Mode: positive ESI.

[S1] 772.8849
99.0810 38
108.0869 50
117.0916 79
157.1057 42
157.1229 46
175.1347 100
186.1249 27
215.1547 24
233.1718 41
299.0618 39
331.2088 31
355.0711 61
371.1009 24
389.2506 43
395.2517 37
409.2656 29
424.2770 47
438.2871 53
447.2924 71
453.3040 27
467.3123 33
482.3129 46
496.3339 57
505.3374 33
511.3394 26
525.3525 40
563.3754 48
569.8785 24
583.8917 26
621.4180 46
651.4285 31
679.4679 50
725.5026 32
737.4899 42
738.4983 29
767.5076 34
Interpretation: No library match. No confident formula. Fragments with one fitting formula: 157.1229 C9H17O2+, 117.0916 C6H13O2+, 99.0810 C6H11O+. Retention time: 10.6 min.

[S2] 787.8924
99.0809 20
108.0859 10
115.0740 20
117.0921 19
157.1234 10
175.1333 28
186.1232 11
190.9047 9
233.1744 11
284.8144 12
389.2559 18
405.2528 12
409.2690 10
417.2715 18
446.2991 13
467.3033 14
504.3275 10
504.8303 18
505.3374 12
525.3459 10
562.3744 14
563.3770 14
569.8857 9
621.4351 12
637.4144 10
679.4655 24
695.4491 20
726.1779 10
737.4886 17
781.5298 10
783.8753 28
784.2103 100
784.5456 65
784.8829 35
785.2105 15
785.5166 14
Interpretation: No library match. No confident formula. Fragments with one fitting formula: 157.1234 C9H17O2+, 117.0921 C6H13O2+, 99.0809 C6H11O+. Retention time: 10.8 min.

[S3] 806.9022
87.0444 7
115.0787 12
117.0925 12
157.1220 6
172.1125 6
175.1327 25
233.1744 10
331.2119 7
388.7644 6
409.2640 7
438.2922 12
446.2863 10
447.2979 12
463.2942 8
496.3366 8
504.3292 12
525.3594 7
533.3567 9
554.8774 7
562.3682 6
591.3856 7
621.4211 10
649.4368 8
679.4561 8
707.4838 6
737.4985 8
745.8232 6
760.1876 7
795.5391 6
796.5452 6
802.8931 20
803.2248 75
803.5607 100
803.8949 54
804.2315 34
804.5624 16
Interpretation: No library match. No confident formula. Fragments with one fitting formula: 172.1125 C12H14N+, 87.0444 C4H7O2+. Retention time: 11.1 min.

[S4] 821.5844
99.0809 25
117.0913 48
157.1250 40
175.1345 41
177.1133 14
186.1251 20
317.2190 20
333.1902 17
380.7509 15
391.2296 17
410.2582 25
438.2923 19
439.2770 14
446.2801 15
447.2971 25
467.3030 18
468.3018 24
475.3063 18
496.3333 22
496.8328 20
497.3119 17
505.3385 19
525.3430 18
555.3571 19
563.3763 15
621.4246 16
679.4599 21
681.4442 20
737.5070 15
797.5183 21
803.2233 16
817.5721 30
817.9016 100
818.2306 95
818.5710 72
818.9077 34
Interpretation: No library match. No confident formula. Fragments with one fitting formula: 117.0913 C6H13O2+, 99.0809 C6H11O+. Retention time: 11.1 min.

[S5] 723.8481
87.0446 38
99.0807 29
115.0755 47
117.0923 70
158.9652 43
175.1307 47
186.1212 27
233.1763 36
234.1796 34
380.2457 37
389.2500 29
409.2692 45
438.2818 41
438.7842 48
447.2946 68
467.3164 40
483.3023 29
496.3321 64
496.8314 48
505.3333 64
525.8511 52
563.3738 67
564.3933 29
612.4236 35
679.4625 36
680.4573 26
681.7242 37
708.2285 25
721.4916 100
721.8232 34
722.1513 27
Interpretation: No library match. No confident formula. Fragments with one fitting formula: 115.0755 C6H11O2+, 99.0807 C6H11O+, 87.0446 C4H7O2+. Retention time: 11.1 min.

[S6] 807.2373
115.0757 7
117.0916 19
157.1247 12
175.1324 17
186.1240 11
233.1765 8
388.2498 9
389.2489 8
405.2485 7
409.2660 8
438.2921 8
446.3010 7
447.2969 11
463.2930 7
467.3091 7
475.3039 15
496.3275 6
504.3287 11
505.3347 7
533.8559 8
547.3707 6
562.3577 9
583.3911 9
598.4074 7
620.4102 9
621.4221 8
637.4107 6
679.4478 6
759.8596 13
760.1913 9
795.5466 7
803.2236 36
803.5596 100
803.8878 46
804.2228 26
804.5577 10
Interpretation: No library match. No confident formula. Fragments with one fitting formula: 117.0916 C6H13O2+, 115.0757 C6H11O2+. Retention time: 11.2 min.

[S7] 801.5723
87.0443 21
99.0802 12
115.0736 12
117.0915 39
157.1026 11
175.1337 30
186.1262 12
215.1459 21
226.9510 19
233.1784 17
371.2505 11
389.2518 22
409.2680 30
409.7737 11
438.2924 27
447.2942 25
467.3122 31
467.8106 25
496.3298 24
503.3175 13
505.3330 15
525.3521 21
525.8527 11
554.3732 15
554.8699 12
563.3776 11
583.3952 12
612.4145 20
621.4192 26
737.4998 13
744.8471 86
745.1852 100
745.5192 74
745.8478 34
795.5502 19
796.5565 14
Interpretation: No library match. No confident formula. Fragments with one fitting formula: 117.0915 C6H13O2+, 87.0443 C4H7O2+. Retention time: 11.3 min.

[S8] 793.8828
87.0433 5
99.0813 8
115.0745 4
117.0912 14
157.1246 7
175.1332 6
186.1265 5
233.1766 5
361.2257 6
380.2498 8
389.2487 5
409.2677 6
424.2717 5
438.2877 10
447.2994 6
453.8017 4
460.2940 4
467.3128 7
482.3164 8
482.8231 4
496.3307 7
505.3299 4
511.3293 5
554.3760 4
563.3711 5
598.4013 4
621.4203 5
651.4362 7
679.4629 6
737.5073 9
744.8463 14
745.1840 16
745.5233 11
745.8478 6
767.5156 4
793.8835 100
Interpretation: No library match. No confident formula. Fragments with one fitting formula: 117.0912 C6H13O2+, 99.0813 C6H11O+. Retention time: 11.3 min.

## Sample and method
Organism or sample type: Rattus norvegicus
MS platform: impact
Method: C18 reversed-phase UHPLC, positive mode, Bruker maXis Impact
Material: cecal content
